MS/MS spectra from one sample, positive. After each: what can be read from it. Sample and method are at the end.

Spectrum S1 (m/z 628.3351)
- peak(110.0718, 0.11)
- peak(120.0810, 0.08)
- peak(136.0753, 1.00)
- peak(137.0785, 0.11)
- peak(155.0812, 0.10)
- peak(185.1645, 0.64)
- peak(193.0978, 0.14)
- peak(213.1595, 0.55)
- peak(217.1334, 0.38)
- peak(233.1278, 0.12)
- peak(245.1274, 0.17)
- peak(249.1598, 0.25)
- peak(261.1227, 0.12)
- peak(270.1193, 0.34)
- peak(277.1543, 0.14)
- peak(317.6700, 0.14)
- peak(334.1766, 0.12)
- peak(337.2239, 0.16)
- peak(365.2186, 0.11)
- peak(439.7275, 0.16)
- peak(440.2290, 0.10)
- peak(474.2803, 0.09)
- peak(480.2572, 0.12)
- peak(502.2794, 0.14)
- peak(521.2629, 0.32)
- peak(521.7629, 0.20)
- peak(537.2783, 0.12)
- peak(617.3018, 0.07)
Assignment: Ion C32H46N5O8+, likely [M+H]+ of C32H45N5O8; structure open. Observed at 4.2 min.
Assigned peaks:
m/z 110.0718 C5H8N3+
m/z 120.0810 C8H10N+
m/z 136.0753 C8H10NO+
m/z 155.0812 C7H11N2O2+
m/z 185.1645 C10H21N2O+
m/z 193.0978 C10H13N2O2+
m/z 213.1595 C11H21N2O2+
m/z 217.1334 C13H17N2O+
m/z 233.1278 C13H17N2O2+
m/z 245.1274 C12H15N5O+•
m/z 249.1598 C14H21N2O2+
m/z 261.1227 C14H17N2O3+
m/z 277.1543 C15H21N2O3+
m/z 334.1766 C17H24N3O4+
m/z 337.2239 C17H29N4O3+
m/z 474.2803 C22H40N3O8+
m/z 480.2572 C23H36N4O7+•
m/z 502.2794 C28H40NO7+
m/z 537.2783 C25H39N5O8+•

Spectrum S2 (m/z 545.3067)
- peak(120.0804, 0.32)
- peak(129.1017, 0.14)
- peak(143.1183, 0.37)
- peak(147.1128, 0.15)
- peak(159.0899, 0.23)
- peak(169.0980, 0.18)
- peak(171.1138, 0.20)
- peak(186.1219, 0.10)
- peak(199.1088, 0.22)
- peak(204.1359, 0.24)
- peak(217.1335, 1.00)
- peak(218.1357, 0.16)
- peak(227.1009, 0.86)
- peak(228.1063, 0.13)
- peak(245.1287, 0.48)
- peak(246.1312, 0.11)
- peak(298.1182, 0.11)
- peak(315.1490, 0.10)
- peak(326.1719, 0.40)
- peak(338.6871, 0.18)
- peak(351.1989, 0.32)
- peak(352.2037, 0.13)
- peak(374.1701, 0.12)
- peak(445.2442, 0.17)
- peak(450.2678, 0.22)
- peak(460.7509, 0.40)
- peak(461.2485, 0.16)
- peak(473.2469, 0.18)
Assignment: Ion C27H41N6O6+, likely [M+H]+ of C27H40N6O6; structure open. This scan alone may not settle the call. Observed at 4.2 min.
Possible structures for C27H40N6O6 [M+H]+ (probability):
CC(C)CC(NC(=O)C(NC(=O)C(CCC(N)=O)NC(=O)C(N)Cc1c[nH]c2ccccc12)C(C)C)C(=O)O (in silico): 9%
CCC(C)C(NC(=O)C(NC(=O)C(CCC(N)=O)NC(=O)C(N)Cc1c[nH]c2ccccc12)C(C)C)C(=O)O (in silico): 5%
not listed: 86%
Assigned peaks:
m/z 120.0804 C8H10N+
m/z 129.1017 C6H13N2O+
m/z 143.1183 C7H15N2O+
m/z 147.1128 C6H15N2O2+
m/z 169.0980 C8H13N2O2+
m/z 171.1138 C8H15N2O2+
m/z 199.1088 C9H15N2O3+
m/z 217.1335 C13H17N2O+
m/z 227.1009 C8H13N5O3+•
m/z 245.1287 C14H17N2O2+
m/z 298.1182 C16H16N3O3+
m/z 326.1719 C15H24N3O5+
m/z 351.1989 C12H27N6O6+
m/z 445.2442 C23H33N4O5+

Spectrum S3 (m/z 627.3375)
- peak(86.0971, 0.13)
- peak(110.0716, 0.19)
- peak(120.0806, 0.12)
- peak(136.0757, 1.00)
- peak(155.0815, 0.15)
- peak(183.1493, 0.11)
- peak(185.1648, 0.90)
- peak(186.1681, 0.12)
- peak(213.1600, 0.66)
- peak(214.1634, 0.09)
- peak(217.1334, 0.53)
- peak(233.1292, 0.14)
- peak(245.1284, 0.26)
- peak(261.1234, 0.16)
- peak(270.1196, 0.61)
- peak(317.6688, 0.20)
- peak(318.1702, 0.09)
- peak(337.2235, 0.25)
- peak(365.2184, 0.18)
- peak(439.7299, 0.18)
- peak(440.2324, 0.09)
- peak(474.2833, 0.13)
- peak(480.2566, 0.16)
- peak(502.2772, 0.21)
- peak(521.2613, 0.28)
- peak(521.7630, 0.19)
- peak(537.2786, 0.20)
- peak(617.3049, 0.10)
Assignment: Low-mass fragments fit 155.0815 C7H11N2O2+, 136.0757 C8H10NO+, 120.0806 C8H10N+, 110.0716 C5H8N3+, 86.0971 C5H12N+. Possible markers: 136.0757 (tyrosine immonium), 110.0716 (histidine immonium). No formula scored well. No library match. Observed at 4.2 min.

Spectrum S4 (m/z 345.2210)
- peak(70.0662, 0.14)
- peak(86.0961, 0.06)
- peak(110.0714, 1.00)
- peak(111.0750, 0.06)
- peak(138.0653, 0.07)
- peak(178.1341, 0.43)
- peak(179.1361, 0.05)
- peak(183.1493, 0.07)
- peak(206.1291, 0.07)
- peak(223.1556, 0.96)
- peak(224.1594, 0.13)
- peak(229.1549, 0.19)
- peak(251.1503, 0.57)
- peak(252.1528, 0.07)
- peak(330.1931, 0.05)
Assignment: Probably not a sample metabolite as such: magnesium adduct ion, MgC13H34N2O5Na+. Observed at 4.2 min.

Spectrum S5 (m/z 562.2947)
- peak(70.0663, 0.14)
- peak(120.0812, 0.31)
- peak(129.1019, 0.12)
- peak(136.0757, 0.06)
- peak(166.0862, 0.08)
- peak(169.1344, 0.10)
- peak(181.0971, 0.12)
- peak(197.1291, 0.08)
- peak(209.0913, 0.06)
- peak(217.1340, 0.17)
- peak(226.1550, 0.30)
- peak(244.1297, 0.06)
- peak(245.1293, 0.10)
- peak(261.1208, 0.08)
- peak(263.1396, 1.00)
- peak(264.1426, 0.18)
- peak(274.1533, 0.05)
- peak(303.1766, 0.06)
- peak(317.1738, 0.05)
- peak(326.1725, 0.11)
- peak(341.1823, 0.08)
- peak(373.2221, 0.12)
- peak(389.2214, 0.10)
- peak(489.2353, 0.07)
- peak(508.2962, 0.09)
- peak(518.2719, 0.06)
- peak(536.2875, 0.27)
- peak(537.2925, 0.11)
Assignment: Low-mass fragments fit 136.0757 C8H10NO+, 120.0812 C8H10N+. Possible markers: 120.0812 (phenylalanine immonium). Formula candidates: C29H44N3O6S+ (score 0.24, explains 81%). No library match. Observed at 4.2 min.

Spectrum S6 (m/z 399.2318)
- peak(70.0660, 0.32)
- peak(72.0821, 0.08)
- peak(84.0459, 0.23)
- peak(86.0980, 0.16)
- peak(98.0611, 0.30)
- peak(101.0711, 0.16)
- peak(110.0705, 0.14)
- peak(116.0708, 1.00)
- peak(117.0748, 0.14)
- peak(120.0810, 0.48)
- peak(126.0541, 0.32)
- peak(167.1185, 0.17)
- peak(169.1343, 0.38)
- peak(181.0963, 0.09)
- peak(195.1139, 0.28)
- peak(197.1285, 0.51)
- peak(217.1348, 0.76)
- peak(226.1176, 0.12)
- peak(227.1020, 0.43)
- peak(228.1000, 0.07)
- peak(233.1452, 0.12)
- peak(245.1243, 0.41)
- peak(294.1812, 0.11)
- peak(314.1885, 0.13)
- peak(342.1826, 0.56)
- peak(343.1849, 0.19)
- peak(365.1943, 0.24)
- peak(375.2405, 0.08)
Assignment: Low-mass fragments fit 169.1343 C9H17N2O+, 167.1185 C9H15N2O+, 120.0810 C8H10N+, 116.0708 C5H10NO2+, 101.0711 C4H9N2O+. Possible markers: 120.0810 (phenylalanine immonium). No formula scored well. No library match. Observed at 4.2 min.

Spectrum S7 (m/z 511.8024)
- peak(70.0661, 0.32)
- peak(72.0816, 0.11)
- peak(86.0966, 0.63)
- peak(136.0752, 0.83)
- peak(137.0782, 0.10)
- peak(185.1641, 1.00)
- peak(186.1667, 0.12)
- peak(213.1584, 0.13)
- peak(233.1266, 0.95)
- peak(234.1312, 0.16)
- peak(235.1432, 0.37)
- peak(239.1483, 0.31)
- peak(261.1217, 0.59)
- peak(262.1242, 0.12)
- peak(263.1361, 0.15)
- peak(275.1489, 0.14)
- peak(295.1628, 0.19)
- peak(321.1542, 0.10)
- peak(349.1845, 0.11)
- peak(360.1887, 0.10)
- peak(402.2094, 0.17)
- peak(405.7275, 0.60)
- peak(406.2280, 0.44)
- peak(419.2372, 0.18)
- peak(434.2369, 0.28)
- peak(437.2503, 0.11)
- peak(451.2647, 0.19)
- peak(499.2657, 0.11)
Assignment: Low-mass fragments fit 86.0966 C5H12N+. Possible markers: 86.0966 (leucine or isoleucine immonium). No formula scored well. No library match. Observed at 4.3 min.

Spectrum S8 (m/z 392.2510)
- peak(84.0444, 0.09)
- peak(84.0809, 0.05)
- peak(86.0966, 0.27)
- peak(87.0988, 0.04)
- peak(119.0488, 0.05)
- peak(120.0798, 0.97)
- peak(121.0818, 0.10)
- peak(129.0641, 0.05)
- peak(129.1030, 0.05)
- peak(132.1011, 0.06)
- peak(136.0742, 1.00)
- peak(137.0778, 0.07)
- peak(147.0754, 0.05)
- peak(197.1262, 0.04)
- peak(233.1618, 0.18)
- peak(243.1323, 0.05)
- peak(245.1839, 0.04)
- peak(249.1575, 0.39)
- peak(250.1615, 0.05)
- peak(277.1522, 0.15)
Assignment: Best ion formula, uncertain: C19H35N3NaO4+. This ion alone may not settle the call. Observed at 4.3 min.
Assigned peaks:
m/z 84.0444 C4H6NO+
m/z 84.0809 C5H10N+
m/z 86.0966 C5H12N+
m/z 119.0488 C8H7O+
m/z 129.0641 C3H10N2NaO2+
m/z 129.1030 C6H13N2O+
m/z 132.1011 C6H14NO2+
m/z 136.0742 C6H11NNaO+
m/z 197.1262 C8H18N2NaO2+
m/z 233.1618 C12H22N2NaO+
m/z 243.1323 C9H20N2NaO4+
m/z 249.1575 C12H22N2NaO2+
m/z 277.1522 C13H22N2NaO3+

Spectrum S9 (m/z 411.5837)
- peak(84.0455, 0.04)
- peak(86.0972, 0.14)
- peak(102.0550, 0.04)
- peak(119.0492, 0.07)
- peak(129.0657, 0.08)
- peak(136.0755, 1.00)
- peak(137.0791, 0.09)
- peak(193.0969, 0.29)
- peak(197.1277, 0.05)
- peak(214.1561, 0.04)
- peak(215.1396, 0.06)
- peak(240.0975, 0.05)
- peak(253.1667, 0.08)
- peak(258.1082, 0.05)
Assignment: Low-mass fragments fit 136.0755 C8H10NO+, 129.0657 C5H9N2O2+. Possible markers: 136.0755 (tyrosine immonium). No formula scored well. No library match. Observed at 4.4 min.

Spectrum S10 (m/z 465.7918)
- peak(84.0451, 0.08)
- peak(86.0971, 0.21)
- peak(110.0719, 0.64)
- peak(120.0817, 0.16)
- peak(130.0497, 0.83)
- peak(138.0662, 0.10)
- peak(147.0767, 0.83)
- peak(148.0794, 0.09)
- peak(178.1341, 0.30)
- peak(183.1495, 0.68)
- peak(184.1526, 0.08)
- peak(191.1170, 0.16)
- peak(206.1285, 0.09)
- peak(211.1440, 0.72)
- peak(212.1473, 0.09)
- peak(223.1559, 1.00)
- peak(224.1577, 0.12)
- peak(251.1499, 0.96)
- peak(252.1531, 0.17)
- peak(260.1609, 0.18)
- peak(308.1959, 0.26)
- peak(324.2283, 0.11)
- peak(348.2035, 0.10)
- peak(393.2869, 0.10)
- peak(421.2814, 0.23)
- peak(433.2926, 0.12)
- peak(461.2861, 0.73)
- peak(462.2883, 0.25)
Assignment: Low-mass fragments fit 147.0767 C5H11N2O3+, 138.0662 C6H8N3O+, 130.0497 C5H8NO3+, 86.0971 C5H12N+, 84.0451 C4H6NO+. Possible markers: 86.0971 (leucine or isoleucine immonium). No formula scored well. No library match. Observed at 4.4 min.

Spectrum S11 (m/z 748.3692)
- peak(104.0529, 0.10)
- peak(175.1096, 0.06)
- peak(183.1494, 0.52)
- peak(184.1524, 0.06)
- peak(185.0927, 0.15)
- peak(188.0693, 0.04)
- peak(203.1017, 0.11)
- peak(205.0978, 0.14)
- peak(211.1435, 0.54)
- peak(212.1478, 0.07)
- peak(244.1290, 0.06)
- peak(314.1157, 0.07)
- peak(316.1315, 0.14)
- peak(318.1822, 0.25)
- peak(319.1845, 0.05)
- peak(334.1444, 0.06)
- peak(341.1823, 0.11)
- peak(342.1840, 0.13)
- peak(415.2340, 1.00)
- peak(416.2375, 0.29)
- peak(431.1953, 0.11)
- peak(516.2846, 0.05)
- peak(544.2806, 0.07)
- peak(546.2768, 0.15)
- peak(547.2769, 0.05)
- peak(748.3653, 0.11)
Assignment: Tentatively CSCCC(NC(=O)C(NC(=O)C(N)C(C)O)C(C)O)C(=O)N1CCCC1C(=O)NC(CC(C)C)C(=O)NC(Cc1c[nH]c2ccccc12)C(=O)O or a related isomer (C35H53N7O9S, [M+H]+). Likely class: Carboxylic acids and derivatives. Observed at 4.4 min.
Possible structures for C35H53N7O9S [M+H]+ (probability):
CSCCC(NC(=O)C(NC(=O)C(N)C(C)O)C(C)O)C(=O)N1CCCC1C(=O)NC(CC(C)C)C(=O)NC(Cc1c[nH]c2ccccc12)C(=O)O: 56%
CCC(C)C(NC(=O)C1CCCN1C(=O)C(CCSC)NC(=O)C(NC(=O)C(N)C(C)O)C(C)O)C(=O)NC(Cc1c[nH]c2ccccc12)C(=O)O (in silico): 5%
not listed: 39%
Assigned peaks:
m/z 104.0529 C4H10NS+
m/z 183.1494 C10H19N2O+
m/z 185.0927 C8H13N2O3+
m/z 205.0978 C11H13N2O2+
m/z 211.1435 C11H19N2O2+
m/z 244.1290 C10H18N3O4+
m/z 314.1157 C17H12N7+
m/z 318.1822 C17H24N3O3+
m/z 342.1840 C16H28N3O3S+
m/z 547.2769 C27H39N4O8+
m/z 748.3653 precursor

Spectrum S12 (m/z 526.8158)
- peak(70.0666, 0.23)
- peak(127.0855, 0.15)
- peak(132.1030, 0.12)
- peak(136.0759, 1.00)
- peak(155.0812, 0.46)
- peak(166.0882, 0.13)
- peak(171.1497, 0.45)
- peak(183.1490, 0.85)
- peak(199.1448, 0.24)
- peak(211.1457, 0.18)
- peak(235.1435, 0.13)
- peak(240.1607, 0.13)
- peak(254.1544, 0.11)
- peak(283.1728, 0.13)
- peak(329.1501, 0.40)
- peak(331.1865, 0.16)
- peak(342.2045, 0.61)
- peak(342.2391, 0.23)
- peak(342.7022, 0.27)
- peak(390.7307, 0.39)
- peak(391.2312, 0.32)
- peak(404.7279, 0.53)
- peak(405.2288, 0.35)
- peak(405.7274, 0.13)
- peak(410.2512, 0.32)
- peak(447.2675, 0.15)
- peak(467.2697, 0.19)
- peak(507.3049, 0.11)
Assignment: Low-mass fragments fit 171.1497 C9H19N2O+, 136.0759 C8H10NO+. Possible markers: 136.0759 (tyrosine immonium). No formula scored well. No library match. Observed at 4.4 min.

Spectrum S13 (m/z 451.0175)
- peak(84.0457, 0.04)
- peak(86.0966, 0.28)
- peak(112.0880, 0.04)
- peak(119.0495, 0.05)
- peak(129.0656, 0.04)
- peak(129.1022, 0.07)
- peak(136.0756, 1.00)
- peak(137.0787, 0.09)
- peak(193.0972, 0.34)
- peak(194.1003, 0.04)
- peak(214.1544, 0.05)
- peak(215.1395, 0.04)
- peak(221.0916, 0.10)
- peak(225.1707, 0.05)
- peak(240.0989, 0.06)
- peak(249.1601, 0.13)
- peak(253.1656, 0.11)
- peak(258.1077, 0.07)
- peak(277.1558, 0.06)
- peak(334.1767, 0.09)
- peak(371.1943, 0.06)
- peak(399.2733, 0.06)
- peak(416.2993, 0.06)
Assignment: Low-mass fragments fit 136.0756 C8H10NO+, 129.1022 C6H13N2O+, 86.0966 C5H12N+. Possible markers: 136.0756 (tyrosine immonium), 86.0966 (leucine or isoleucine immonium). No formula scored well. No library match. Observed at 4.5 min.

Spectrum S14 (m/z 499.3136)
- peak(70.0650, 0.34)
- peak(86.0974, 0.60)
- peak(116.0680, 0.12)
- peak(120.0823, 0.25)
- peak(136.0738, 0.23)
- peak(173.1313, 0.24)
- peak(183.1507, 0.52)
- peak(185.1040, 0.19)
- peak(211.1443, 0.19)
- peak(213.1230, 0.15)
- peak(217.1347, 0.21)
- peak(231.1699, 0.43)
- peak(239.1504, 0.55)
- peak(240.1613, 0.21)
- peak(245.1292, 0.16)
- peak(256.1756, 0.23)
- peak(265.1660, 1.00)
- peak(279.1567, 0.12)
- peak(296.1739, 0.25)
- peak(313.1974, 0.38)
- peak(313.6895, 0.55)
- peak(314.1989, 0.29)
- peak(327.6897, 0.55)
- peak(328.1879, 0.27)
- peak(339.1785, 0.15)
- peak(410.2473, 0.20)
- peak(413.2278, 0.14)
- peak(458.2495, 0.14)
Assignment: Low-mass fragments fit 70.0650 C4H8N+. Possible markers: 70.0650 (proline immonium). No formula scored well. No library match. Observed at 4.5 min.

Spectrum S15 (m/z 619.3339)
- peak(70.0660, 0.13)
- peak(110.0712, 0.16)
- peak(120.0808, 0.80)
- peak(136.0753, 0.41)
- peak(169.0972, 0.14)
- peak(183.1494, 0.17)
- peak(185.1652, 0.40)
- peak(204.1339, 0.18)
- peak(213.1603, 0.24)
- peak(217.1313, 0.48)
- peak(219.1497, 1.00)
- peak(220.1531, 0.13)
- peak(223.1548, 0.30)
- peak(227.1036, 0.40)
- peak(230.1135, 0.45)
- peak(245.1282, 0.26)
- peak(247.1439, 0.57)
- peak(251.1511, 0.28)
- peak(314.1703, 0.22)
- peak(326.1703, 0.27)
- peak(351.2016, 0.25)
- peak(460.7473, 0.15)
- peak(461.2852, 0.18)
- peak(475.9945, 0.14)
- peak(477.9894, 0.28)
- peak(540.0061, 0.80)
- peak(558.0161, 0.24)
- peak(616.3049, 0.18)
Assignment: Low-mass fragments fit 169.0972 C8H13N2O2+, 120.0808 C8H10N+, 110.0712 C5H8N3+. Possible markers: 120.0808 (phenylalanine immonium), 110.0712 (histidine immonium). No formula scored well. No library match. Observed at 4.5 min.

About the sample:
Source given for the study: food metagenome
Mass spectrometer: maXis
Preparation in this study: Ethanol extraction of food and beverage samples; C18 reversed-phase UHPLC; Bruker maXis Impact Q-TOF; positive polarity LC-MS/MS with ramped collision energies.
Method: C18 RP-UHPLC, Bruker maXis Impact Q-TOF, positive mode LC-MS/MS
Material: food and beverage
Extract: ethanol
Data set: Global Foodomics dataset 3500
Tags: food
Accession: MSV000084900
